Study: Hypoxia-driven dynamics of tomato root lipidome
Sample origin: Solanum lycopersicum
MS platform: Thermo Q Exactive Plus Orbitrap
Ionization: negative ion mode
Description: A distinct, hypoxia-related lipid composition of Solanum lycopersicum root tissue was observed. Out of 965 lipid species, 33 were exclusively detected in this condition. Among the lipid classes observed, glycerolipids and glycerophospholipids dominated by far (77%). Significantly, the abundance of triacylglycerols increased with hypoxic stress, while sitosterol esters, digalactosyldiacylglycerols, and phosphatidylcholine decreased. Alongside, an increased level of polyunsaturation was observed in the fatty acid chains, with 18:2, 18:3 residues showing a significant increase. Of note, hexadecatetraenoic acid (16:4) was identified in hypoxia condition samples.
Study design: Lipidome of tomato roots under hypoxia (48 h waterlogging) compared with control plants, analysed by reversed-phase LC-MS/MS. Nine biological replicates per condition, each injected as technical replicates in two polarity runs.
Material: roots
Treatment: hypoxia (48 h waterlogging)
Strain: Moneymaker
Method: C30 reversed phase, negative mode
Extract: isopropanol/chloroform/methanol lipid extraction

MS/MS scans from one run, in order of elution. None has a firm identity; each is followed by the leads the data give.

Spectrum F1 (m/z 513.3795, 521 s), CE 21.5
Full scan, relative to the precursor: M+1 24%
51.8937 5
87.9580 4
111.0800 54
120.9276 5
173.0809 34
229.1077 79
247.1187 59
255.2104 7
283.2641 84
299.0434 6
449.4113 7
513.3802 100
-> Tentative formulas, best first: C29H53O7- (score 0.82, explains 48%). If right, neutral C29H54O7, [M-H]-. If C29H53O7-: fragment formulas: 283.2641 C18H35O2-, 247.1187 C11H19O6-, 229.1077 C11H17O5-, 173.0809 C8H13O4-. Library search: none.

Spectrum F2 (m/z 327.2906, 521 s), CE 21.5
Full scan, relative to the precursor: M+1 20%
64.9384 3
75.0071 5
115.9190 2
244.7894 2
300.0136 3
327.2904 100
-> Tentative composition C20H39O3-.

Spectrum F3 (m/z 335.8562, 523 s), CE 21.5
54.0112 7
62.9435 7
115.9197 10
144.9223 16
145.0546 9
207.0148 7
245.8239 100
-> Likely inorganic or metal-containing ion.

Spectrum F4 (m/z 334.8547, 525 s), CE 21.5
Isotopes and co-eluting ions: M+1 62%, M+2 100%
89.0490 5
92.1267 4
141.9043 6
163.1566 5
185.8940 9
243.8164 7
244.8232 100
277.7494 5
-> Likely inorganic or metal-containing ion.

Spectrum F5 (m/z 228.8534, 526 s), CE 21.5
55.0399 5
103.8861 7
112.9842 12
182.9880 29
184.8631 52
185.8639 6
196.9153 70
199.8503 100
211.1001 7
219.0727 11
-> Likely inorganic or metal-containing ion. The spectrum may be mixed.

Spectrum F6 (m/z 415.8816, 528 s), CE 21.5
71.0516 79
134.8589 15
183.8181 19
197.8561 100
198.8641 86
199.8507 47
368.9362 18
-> Likely inorganic or metal-containing ion.

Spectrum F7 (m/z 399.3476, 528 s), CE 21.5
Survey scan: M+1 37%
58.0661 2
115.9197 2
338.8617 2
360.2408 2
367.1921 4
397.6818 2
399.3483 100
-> Tentative composition C24H47O4-. A better scan would help confirm this.

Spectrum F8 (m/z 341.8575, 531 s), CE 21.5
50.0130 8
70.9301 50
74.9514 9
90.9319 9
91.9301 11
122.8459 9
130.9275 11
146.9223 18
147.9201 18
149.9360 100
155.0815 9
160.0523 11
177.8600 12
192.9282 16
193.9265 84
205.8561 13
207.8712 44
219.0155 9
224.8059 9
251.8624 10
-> Likely inorganic or metal-containing ion.

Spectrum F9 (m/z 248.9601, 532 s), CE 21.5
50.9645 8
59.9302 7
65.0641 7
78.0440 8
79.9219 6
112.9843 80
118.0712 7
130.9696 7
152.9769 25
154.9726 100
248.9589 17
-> Likely inorganic or metal-containing ion.

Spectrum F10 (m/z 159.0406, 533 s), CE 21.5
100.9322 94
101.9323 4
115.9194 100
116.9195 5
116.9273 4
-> Likely inorganic or metal-containing ion. The spectrum may be mixed.

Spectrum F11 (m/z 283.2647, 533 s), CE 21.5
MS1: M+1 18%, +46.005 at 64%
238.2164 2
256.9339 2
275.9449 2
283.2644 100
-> Tentative composition C18H35O2-.

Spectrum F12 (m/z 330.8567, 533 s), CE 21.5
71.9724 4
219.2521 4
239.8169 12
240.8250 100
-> Likely inorganic or metal-containing ion. A better scan would help confirm this.

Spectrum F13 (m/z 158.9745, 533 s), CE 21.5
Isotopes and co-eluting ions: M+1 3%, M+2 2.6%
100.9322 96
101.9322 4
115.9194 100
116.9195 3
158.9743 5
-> Likely inorganic or metal-containing ion.

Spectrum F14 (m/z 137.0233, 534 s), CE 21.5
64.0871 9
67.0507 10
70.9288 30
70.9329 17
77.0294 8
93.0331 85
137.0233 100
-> Likely inorganic or metal-containing ion. A better scan would help confirm this. The spectrum may be mixed.

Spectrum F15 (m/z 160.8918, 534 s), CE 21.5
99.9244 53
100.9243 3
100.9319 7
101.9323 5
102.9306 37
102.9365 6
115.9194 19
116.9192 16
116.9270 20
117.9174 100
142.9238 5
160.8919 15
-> Likely inorganic or metal-containing ion. The spectrum may be mixed.
